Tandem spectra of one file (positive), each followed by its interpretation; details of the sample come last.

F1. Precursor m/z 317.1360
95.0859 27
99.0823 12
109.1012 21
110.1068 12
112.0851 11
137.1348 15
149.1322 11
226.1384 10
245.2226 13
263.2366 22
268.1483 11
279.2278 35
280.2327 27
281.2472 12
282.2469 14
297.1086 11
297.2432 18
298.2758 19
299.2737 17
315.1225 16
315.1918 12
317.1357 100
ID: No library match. No confident formula. Low-mass fragments fit 149.1322 C11H17+, 109.1012 C8H13+, 95.0859 C7H11+. Observed at 5.5 min.

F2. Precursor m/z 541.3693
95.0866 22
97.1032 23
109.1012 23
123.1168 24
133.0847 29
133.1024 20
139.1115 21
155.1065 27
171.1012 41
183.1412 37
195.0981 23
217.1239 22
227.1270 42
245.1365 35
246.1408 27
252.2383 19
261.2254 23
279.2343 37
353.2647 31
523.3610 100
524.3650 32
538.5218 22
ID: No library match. No confident formula. Low-mass fragments fit 123.1168 C9H15+, 109.1012 C8H13+, 95.0866 C7H11+. Observed at 7.1 min.

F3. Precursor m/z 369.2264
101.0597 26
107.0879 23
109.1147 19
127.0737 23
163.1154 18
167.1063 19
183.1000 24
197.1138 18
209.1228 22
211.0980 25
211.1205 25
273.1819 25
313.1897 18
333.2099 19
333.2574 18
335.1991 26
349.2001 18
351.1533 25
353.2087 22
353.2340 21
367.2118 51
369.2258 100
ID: Tentative composition C20H33O6+. This ion alone may not settle the call. Much of the strong signal is not assigned to this ion. Observed at 4.6 min.

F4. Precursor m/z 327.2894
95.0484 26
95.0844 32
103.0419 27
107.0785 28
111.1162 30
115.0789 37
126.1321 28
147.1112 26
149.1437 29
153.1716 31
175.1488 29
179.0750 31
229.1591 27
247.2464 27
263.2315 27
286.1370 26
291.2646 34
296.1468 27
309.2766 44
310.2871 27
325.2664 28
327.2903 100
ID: Tentative composition C20H39O3+. Much of the strong signal is not assigned to this ion. Observed at 7.5 min.

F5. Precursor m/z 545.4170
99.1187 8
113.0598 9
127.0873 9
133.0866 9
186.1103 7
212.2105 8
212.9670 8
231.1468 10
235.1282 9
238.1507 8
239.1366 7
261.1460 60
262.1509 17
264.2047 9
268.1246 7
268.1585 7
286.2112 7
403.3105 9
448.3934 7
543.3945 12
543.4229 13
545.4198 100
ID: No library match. No confident formula. Low-mass fragments fit 133.0866 C6H13O3+, 127.0873 C6H11N2O+. Observed at 9.3 min.

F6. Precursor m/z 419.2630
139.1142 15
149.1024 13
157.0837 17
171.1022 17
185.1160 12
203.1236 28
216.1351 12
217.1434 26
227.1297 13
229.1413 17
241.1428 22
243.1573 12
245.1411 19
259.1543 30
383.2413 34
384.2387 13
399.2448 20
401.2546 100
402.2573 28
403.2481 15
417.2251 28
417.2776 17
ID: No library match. No confident formula. Mass differences fit 2 H2O to 383.2413. Low-mass fragments fit 171.1022 C9H15O3+. Observed at 4.8 min.

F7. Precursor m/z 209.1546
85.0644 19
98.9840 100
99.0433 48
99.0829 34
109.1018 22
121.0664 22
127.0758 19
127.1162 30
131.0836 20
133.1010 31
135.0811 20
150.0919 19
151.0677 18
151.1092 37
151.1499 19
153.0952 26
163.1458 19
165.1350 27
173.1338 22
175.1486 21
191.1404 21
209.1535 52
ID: Tentative composition C13H21O2+. Much of the strong signal is not assigned to this ion. Observed at 6.0 min.

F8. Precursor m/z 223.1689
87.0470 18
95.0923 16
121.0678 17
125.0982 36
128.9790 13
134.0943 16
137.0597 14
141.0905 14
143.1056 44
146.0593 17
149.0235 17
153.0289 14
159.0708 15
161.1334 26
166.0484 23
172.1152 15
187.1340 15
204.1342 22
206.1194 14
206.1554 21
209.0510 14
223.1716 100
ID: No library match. No confident formula. Low-mass fragments fit 161.1334 C12H17+. Observed at 4.5 min.

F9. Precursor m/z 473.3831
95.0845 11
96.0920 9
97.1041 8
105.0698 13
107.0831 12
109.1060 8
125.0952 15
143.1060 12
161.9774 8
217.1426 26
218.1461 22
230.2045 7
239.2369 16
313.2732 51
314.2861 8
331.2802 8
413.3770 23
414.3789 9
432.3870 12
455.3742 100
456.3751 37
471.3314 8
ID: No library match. No confident formula. Mass differences fit H2O to 455.3742. Low-mass fragments fit 105.0698 C8H9+. Observed at 8.2 min.

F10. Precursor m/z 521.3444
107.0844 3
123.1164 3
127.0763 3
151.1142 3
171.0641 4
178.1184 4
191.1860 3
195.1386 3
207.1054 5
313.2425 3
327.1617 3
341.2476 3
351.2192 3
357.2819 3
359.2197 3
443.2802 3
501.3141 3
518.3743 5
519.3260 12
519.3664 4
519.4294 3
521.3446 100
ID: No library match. No confident formula. Low-mass fragments fit 127.0763 C7H11O2+, 123.1164 C9H15+. Observed at 7.0 min.

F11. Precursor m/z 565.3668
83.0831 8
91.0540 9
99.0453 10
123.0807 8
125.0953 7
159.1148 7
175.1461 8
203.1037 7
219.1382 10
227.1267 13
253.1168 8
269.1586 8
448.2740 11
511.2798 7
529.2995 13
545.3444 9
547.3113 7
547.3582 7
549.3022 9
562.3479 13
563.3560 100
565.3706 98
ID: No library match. Ranked ion formulas (unconfirmed): C27H53N2O10+ 0.10. Low-mass fragments fit 91.0540 C7H7+. Observed at 5.1 min.

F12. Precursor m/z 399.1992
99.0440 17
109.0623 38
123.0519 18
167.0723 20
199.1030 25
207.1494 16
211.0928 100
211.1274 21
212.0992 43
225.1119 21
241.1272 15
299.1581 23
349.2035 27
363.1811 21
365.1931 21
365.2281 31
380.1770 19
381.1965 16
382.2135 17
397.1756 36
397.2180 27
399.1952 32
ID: Tentative composition C18H32NaO8+. This scan alone may not settle the call. Much of the strong signal is not assigned to this ion. Observed at 3.6 min.

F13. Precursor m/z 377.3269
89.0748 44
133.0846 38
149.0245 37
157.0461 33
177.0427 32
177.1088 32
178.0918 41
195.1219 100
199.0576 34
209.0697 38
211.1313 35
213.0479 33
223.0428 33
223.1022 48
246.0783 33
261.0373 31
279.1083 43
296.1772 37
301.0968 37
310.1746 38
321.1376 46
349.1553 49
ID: Tentative composition C21H45O5+. Much of the strong signal is not assigned to this ion. Observed at 2.1 min.

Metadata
Listed for the study as a whole: Homo sapiens, environmental samples
Mass spectrometer: maXis
Preparation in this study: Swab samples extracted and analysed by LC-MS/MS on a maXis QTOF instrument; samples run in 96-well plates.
Material: house floor surface
Data set: Amazon skin and environmental samples
